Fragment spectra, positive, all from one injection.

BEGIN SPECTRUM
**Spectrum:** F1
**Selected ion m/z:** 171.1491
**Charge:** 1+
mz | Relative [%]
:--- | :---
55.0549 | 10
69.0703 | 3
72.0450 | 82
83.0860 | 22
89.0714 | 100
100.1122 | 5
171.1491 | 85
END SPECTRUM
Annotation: Likely formula C9H18N2O ([M+H]+, ion C9H19N2O+). Estimated probability 0.90. RT = 5.4 min.
Candidates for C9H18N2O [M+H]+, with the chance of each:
- 3-Cyclohexyl-1,1-dimethylurea, CN(C)C(=O)NC1CCCCC1 28%
- not listed 72%
Fragment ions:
- 55.0549 C4H7+
- 72.0450 C3H6NO+
- 83.0860 C6H11+
- 89.0714 C3H9N2O+
- 100.1122 C6H14N+
- 171.1491 C9H19N2O+ (precursor)

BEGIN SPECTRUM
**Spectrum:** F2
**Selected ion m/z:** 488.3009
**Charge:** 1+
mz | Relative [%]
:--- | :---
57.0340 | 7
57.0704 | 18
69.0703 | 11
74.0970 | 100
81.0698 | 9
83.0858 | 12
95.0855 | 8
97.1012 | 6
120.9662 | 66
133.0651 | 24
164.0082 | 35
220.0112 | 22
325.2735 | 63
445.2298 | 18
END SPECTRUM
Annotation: Best ion formula, uncertain: C28H42NO6+. This scan alone may not settle the call. Estimated probability 0.76. RT = 5.5 min.
Fragment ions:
- 57.0340 C3H5O+
- 57.0704 C4H9+
- 69.0703 C5H9+
- 74.0970 C4H12N+
- 81.0698 C6H9+
- 83.0858 C6H11+
- 95.0855 C7H11+
- 97.1012 C7H13+
- 133.0651 C9H9O+
- 325.2735 C20H37O3+

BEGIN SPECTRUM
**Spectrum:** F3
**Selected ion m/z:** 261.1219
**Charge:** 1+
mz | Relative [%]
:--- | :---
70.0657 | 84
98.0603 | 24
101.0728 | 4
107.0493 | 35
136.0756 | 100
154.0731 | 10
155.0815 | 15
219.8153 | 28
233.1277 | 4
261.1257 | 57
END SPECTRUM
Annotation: Fragments with one fitting formula: 155.0815 C7H11N2O2+, 136.0756 C8H10NO+, 107.0493 C7H7O+, 98.0603 C5H8NO+, 70.0657 C4H8N+. Often a marker: 136.0756 (tyrosine immonium), 70.0657 (proline immonium); isomers are possible. Formula: undetermined. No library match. RT = 5.5 min

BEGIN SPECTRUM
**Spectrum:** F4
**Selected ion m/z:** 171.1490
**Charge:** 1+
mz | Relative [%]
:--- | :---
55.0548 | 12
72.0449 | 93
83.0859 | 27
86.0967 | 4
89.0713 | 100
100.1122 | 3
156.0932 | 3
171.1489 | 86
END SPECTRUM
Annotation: Likely formula C9H18N2O ([M+H]+, ion C9H19N2O+). Estimated probability 0.90. RT = 5.5 min.
Candidates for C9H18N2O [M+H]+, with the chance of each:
- 3-Cyclohexyl-1,1-dimethylurea, CN(C)C(=O)NC1CCCCC1 28%
- not listed 72%
Fragment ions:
- 55.0548 C4H7+
- 72.0449 C3H6NO+
- 83.0859 C6H11+
- 89.0713 C3H9N2O+
- 171.1489 C9H19N2O+ (precursor)

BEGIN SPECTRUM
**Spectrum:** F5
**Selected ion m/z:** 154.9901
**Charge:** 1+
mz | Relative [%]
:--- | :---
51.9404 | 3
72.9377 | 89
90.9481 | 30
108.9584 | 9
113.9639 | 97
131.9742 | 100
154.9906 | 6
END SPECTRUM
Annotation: Reads as inorganic or metal-containing ion. Estimated probability 0.80. RT = 5.5 min

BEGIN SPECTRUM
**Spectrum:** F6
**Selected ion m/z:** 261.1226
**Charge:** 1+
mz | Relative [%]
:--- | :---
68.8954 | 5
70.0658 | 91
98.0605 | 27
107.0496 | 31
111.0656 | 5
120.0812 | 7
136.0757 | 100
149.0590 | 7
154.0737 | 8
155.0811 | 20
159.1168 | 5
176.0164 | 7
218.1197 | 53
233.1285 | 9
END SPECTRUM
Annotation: Fragments with one fitting formula: 136.0757 C8H10NO+, 120.0812 C8H10N+, 107.0496 C7H7O+, 98.0605 C5H8NO+. Often a marker: 136.0757 (tyrosine immonium); isomers are possible. Formula: undetermined. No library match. RT = 5.6 min

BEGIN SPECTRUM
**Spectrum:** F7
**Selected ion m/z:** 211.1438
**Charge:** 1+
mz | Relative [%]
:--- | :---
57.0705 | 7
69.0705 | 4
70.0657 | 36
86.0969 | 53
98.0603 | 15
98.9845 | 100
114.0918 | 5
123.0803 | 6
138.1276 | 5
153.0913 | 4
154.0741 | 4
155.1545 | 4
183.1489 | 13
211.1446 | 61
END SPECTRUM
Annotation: Ion formula C11H19N2O2+; adduct and structure open. Estimated probability 1.00. RT = 5.6 min.
Fragment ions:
- 57.0705 C4H9+
- 70.0657 C4H8N+
- 86.0969 C5H12N+
- 98.0603 C5H8NO+
- 114.0918 C6H12NO+
- 123.0803 C8H11O+
- 138.1276 C9H16N+
- 153.0913 C9H13O2+
- 155.1545 C9H19N2+
- 183.1489 C10H19N2O+
- 211.1446 C11H19N2O2+ (precursor)

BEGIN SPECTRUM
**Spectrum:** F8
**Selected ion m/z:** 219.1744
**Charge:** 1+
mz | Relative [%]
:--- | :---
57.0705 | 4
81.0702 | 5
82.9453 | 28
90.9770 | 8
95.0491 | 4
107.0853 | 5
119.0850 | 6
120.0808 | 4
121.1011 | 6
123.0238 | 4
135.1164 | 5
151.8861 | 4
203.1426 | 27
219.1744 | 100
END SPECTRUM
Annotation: Fragments with one fitting formula: 121.1011 C9H13+, 107.0853 C8H11+, 95.0491 C6H7O+, 81.0702 C6H9+. Formula: undetermined. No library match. RT = 5.6 min

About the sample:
Organism: Bacillus subtilis
Instrument: Q Exactive HF
Preparation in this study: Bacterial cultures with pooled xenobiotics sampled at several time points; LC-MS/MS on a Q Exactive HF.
Time: time point 5
Method: Q Exactive HF
Treatment: control (no xenobiotics)
Project: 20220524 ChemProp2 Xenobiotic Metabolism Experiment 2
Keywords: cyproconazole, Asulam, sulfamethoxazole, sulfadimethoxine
